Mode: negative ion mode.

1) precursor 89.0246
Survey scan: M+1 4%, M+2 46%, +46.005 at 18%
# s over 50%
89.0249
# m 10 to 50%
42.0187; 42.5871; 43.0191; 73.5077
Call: Ion formula C3H5O3-; adduct and structure open. RT = 185 s Collision energy 77.

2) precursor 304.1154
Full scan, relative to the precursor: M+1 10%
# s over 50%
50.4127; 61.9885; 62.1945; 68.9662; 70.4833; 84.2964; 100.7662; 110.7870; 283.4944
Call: Best ion formula, uncertain: C11H18N3O7-. This scan alone may not settle the call. Some main peaks are unassigned, so the spectrum may be mixed. RT = 185 s Collision energy 77.

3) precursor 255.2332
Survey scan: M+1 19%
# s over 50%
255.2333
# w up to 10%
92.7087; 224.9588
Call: Ion formula C16H31O2-; adduct and structure open. This scan alone may not settle the call. RT = 185 s Collision energy 77.

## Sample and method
Organism: Escherichia coli
MS platform: Thermo Orbitrap Exploris 240
Strain: clinical isolate
Material: bacterial cell pellet
Dose: 4x MIC
Time: 4 h
Project: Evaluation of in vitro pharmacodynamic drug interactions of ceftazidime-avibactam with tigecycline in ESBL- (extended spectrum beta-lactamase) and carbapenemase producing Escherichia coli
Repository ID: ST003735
